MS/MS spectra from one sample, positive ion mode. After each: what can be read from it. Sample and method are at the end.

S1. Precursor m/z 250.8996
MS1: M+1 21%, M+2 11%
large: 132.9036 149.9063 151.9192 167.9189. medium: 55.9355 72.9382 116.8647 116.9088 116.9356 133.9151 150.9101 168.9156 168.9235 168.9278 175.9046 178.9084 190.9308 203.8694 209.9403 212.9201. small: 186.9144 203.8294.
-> Reads as inorganic or metal-containing ion. A better scan would help confirm this. RT 0.6 min. Energy setting: 15.

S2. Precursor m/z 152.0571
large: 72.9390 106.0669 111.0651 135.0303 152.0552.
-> Tentative composition C5H6N5O+. Some main peaks are unassigned, so the spectrum may be mixed. The spectrum may be mixed. RT 1.6 min. Energy setting: 15.

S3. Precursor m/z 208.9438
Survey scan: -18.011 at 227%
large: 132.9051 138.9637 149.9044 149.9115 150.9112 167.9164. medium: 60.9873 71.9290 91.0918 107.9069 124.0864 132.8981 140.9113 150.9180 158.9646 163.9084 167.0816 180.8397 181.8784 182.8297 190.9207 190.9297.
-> Reads as inorganic or metal-containing ion. A better scan would help confirm this. RT 1.8 min. Energy setting: 15.

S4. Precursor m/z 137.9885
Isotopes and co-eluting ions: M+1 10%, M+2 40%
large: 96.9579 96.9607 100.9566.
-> Reads as inorganic or metal-containing ion. A better scan would help confirm this. RT 0.5 min. Energy setting: 15.

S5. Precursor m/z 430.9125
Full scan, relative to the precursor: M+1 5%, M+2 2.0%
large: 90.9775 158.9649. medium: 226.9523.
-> Likely salt cluster ion: C6H6O12Na7+. RT 0.7 min. Energy setting: 15.

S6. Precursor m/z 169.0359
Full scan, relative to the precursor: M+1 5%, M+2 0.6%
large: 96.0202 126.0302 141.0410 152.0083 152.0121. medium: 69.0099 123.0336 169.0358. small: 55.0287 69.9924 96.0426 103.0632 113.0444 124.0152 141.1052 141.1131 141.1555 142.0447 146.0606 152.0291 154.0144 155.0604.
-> Tentatively Uric acid, O=c1[nH]c(=O)c2[nH]c(O)nc2[nH]1 (C5H4N4O3, [M+H]+). RT 0.9 min. Energy setting: 15.
Structure candidates for C5H4N4O3 [M+H]+, most likely first: 0.64 Uric acid, O=c1[nH]c(=O)c2[nH]c(O)nc2[nH]1; 0.04 2,4-dihydro-1H-pyrazolo[4,3-d]pyrimidine-3,5,7-trione, O=c1[nH]c(=O)c2[nH][nH]c(=O)c2[nH]1; 0.32 other
Assigned peaks: 96.0202 C3H2N3O+ (loss of C2H3NO2); 126.0302 C4H4N3O2+ (loss of HNCO); 141.0410 C4H5N4O2+ (loss of CO); 169.0358 C5H5N4O3+ (precursor)

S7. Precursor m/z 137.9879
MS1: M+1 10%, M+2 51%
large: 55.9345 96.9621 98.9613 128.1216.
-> Reads as inorganic or metal-containing ion. A better scan would help confirm this. RT 1.3 min. Energy setting: 15.

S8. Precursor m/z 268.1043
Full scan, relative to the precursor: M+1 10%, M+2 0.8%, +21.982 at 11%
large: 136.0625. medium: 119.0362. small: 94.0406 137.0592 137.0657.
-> [M+H]+ of C10H13N5O4, probably Adenosine, Nc1ncnc2c1ncn2C1OC(CO)C(O)C1O. RT 1.7 min. Energy setting: 15.
Structure candidates for C10H13N5O4 [M+H]+, most likely first: 0.76 Adenosine, Nc1ncnc2c1ncn2C1OC(CO)C(O)C1O; 0.24 other
Assigned peaks: 119.0362 C5H3N4+; 136.0625 C5H6N5+ protonated adenine

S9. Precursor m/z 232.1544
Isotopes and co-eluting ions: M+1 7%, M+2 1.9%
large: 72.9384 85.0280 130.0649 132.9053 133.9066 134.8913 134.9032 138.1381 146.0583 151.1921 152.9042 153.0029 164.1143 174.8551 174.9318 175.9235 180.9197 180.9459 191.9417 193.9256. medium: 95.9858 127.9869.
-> Not annotated. RT 1.3 min. Energy setting: 15.

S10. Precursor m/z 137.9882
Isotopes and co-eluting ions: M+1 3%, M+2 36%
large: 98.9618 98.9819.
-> Reads as inorganic or metal-containing ion. A better scan would help confirm this. RT 1.2 min. Energy setting: 15.

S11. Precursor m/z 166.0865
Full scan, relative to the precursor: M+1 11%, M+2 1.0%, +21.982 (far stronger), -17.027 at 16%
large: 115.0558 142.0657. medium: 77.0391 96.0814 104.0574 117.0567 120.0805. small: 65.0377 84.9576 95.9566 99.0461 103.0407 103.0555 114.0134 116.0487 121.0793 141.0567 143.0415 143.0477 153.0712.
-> Tentative composition C9H12NO2+. Some main peaks are unassigned, so the spectrum may be mixed. RT 2.0 min. Energy setting: 15.

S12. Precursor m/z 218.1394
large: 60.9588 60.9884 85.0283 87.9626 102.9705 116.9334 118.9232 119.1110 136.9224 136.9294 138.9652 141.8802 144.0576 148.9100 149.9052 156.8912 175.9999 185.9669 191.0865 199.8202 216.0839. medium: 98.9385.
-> Tentative composition C10H20NO4+. A better scan would help confirm this. Some main peaks are unassigned, so the spectrum may be mixed. The spectrum may be mixed. RT 1.5 min. Energy setting: 15.

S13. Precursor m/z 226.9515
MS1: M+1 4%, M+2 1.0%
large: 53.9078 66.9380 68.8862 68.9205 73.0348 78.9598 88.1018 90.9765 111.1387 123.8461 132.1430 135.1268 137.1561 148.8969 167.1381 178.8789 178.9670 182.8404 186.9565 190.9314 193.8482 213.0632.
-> Likely salt cluster ion: C3HO4F3Na3+. A better scan would help confirm this. RT 0.6 min. Energy setting: 15.

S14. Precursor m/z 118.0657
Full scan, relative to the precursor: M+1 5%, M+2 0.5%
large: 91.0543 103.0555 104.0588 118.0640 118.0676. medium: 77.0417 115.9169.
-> Ion formula C8H8N+; adduct and structure open. May be an in-source fragment. RT 1.9 min. Energy setting: 15.

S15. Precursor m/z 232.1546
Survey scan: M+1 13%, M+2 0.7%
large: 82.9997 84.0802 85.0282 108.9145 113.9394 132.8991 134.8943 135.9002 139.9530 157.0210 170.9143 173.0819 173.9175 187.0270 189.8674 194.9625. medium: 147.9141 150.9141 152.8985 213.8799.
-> Tentative composition C11H22NO4+. A better scan would help confirm this. Some main peaks are unassigned, so the spectrum may be mixed. RT 0.9 min. Energy setting: 15.

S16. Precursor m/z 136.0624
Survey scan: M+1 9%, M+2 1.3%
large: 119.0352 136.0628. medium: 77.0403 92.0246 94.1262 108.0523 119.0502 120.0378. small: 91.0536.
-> Ion formula C5H6N5+; adduct and structure open. A better scan would help confirm this. RT 0.9 min. Energy setting: 15.

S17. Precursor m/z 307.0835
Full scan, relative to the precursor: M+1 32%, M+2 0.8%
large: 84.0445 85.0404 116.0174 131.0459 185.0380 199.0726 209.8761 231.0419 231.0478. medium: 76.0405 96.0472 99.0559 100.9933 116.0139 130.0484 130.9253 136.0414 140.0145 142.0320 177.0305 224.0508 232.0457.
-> Reads as multiply charged ion. Another ion of the same compound would help confirm this. RT 1.1 min. Energy setting: 15.

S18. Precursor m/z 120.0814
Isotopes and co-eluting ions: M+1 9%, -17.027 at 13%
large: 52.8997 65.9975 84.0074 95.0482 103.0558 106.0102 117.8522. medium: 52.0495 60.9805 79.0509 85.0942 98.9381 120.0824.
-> Ion formula C8H10N+; adduct and structure open. A better scan would help confirm this. Some main peaks are unassigned, so the spectrum may be mixed. RT 0.9 min. Energy setting: 15.

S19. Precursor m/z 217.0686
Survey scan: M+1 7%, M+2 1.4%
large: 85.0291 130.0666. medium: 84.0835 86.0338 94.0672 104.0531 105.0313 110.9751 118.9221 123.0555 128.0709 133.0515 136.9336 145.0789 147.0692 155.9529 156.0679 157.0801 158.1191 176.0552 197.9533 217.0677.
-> No confident match or formula. RT 0.9 min. Energy setting: 15.

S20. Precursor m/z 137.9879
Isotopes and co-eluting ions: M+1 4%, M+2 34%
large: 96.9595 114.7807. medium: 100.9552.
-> Reads as inorganic or metal-containing ion. A better scan would help confirm this. RT 0.6 min. Energy setting: 15.

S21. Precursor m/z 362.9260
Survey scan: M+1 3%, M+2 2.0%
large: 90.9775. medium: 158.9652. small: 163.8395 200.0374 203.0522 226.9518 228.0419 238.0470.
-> Likely salt cluster ion: C5H5O10Na6+. RT 0.7 min. Energy setting: 15.

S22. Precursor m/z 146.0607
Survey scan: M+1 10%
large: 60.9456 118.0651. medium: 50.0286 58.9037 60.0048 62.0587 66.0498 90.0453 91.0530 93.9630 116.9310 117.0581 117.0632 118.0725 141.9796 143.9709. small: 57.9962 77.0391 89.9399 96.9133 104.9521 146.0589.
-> Ion formula C9H8NO+; adduct and structure open. A better scan would help confirm this. RT 1.9 min. Energy setting: 15.

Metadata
MS platform: Waters SYNAPT G2-S
